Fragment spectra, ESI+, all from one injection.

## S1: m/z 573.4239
112.0839 (14.05); 195.0704 (21.07); 221.0448 (16.08) [C11H9O5+]; 241.0736 (17.93); 247.1078 (15.34); 331.2373 (24.40); 400.2449 (22.00) [C22H35NNaO4+]; 461.2997 (24.95) [C24H42N2NaO5+]; 490.3648 (20.15); 573.4216 (100.00) [C32H58N2NaO5+ precursor]
Annotation: Best ion formula, uncertain: C32H58N2NaO5+. Another ion of the same compound would help confirm this. Estimated probability 0.69. RT 9.9 min.

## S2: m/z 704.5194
117.0959 (12.82); 184.0731 (100.00) [C5H15NO4P+]; 214.2143 (8.78); 233.1692 (12.57); 339.2831 (11.39); 355.0720 (10.91); 376.1895 (9.25); 563.5032 (37.72) [C36H67O4+]; 564.5021 (14.36) [C35H66NO4+]; 605.5481 (12.34)
Annotation: Best ion formula, uncertain: C38H75NO8P+. Likely class: Glycerophospholipids. Estimated probability 0.84. RT 10.0 min.

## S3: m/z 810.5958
124.9989 (12.72) [C2H6O4P+]; 175.1348 (15.61); 184.0732 (100.00) [C5H15NO4P+]; 185.0765 (8.67); 255.1550 (12.72); 264.2714 (8.44); 529.3054 (9.71); 616.5990 (11.79); 627.5250 (9.71); 808.6270 (10.75)
Annotation: Likely the lipid PC 38:4 (C46H84NO8P, [M+H]+). Estimated probability 0.74. RT 10.1 min.

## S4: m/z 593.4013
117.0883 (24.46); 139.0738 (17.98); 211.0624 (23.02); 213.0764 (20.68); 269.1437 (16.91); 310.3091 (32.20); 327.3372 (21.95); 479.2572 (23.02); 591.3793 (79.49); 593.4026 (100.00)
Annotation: Composition C32H58NaO8+; not identified further. This scan alone may not settle the call. Much of the strong signal is not assigned to this ion. RT 10.1 min.

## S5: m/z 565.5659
193.0499 (11.04); 281.2924 (18.49); 282.2785 (100.00) [C18H36NO+]; 283.2798 (19.21); 284.2903 (7.24); 299.3043 (32.32) [C18H39N2O+]; 309.3278 (18.35) [C20H41N2+]; 310.3099 (88.62) [C20H40NO+]; 311.3134 (28.54); 327.3366 (29.61) [C20H43N2O+]
Annotation: [M+H]+ of C36H72N2O2; probably N-[2-(hexadecanoylamino)ethyl]octadecanamide, CCCCCCCCCCCCCCCCCC(=O)NCCNC(=O)CCCCCCCCCCCCCCC or a near isomer. Estimated probability 0.70. RT 10.2 min.
Ranked candidates for C36H72N2O2 [M+H]+: N-[2-(hexadecanoylamino)ethyl]octadecanamide, CCCCCCCCCCCCCCCCCC(=O)NCCNC(=O)CCCCCCCCCCCCCCC (0.70) | none of these (0.30)

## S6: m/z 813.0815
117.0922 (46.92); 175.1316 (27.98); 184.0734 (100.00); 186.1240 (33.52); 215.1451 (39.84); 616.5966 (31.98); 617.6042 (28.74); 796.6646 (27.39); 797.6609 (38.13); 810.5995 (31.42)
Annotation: By mass alone: 117.0922 C6H13O2+. RT 10.2 min.

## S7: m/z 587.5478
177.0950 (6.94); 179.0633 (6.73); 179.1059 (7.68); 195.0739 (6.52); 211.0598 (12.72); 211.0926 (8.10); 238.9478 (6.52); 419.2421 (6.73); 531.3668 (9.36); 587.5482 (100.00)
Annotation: Composition C36H72N2NaO2+; not identified further. Another ion of the same compound would help confirm this. RT 10.3 min.

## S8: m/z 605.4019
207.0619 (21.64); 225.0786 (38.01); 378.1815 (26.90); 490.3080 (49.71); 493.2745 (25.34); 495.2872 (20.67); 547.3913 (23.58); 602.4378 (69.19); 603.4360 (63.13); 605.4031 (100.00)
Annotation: Unknown. RT 10.3 min.

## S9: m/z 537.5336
193.8620 (9.75); 254.2459 (9.75) [C16H32NO+]; 264.2664 (12.29) [C18H34N+]; 264.3302 (9.30); 282.0602 (12.45); 282.2800 (100.00) [C18H36NO+]; 283.2808 (21.29); 299.3038 (30.13) [C18H39N2O+]; 300.3107 (11.85); 537.5353 (14.39) [C34H69N2O2+ precursor]
Annotation: Best ion formula, uncertain: C34H69N2O2+. Estimated probability 0.57. RT 10.3 min.
Ranked candidates for C34H68N2O2 [M+H]+: N-[2-(hexadecanoylamino)ethyl]hexadecanamide, CCCCCCCCCCCCCCCC(=O)NCCNC(=O)CCCCCCCCCCCCCCC (0.20) | 2-hexyl-N-[2-(2-hexyldecanoylamino)ethyl]decanamide, CCCCCCCCC(CCCCCC)C(=O)NCCNC(=O)C(CCCCCC)CCCCCCCC (0.03) | none of these (0.77)

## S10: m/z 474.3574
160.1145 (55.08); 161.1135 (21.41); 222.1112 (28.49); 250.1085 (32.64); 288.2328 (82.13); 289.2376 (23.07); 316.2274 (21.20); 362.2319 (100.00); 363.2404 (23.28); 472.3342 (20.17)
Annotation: Best ion formula, uncertain: C29H48NO4+. RT 10.3 min.

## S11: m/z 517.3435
251.0464 (33.69) [C12H12O4P+]; 252.0485 (12.31); 303.1594 (9.59); 307.1088 (100.00) [C16H20O4P+]; 308.1141 (14.53); 363.1706 (83.06) [C20H28O4P+]; 364.1753 (31.69); 419.2389 (14.64); 475.2898 (7.77); 515.3542 (43.80)
Annotation: C31H50O4P+; most likely C31H49O4P as [M+H]+. No structure assigned. Likely class: Organic phosphoric acids and derivatives. Estimated probability 0.90. RT 10.4 min.
Ranked candidates for C31H49O4P [M+H]+: CC(C)OP(=O)(Oc1ccc(C(C)(C)C)cc1C(C)(C)C)Oc1ccc(C(C)(C)C)cc1C(C)(C)C (in silico) (0.14) | CCCOP(=O)(Oc1ccc(C(C)(C)C)cc1C(C)(C)C)Oc1ccc(C(C)(C)C)cc1C(C)(C)C (in silico) (0.06) | none of these (0.80)

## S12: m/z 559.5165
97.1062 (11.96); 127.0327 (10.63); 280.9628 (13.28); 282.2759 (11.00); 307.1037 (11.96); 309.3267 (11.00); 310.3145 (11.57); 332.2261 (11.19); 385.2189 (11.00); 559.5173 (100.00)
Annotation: Best ion formula, uncertain: C34H68N2NaO2+. Another ion of the same compound would help confirm this. RT 10.4 min.

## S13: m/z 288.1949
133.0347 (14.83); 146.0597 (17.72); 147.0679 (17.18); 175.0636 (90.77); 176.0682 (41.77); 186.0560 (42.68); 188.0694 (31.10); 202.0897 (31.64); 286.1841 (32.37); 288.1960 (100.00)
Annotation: Composition C18H26NO2+; not identified further. Much of the strong signal is not assigned to this ion. RT 10.5 min.

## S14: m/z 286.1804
93.0574 (11.82); 146.0590 (36.47) [C9H8NO+]; 159.0693 (19.42); 175.0632 (100.00); 176.0681 (15.88); 186.0561 (77.69) [C11H8NO2+]; 186.0862 (12.33); 188.0693 (15.04) [C11H10NO2+]; 214.0895 (11.99); 286.1775 (41.55) [C18H24NO2+ precursor]
Annotation: C18H24NO2+; most likely C18H23NO2 as [M+H]+. No structure assigned. Estimated probability 0.77. RT 10.6 min.
Ranked candidates for C18H23NO2 [M+H]+: 1-hydroxy-2-(non-1-en-1-yl)quinolin-4-one, CCCCCCCC=Cc1cc(=O)c2ccccc2n1O (0.14) | 1-hydroxy-2-[(E)-non-2-enyl]quinolin-4-one, CCCCCCC=CCc1cc(=O)c2ccccc2n1O (0.04) | none of these (0.82)

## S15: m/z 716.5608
184.0709 (28.05); 252.2655 (37.79); 264.2697 (100.00) [C18H34N+]; 265.2728 (62.21); 267.0854 (28.27); 518.4936 (71.48) [C34H64NO2+]; 536.5027 (37.33) [C34H66NO3+]; 537.5070 (37.79) [C38H65O+]; 575.5045 (48.41) [C37H67O4+]; 577.5194 (46.14) [C37H69O4+]
Annotation: Likely the lipid PC O-32:2 (C40H78NO7P, [M+H]+). Estimated probability 0.74. RT 10.6 min.

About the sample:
Source given for the study: Homo sapiens
Instrument: maXis
Preparation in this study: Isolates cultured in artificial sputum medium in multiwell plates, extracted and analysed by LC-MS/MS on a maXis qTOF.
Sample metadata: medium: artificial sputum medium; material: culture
Data set: CF Strains ASM Media
Tags: Cystic Fibrosis, isolates, pathogen
Repository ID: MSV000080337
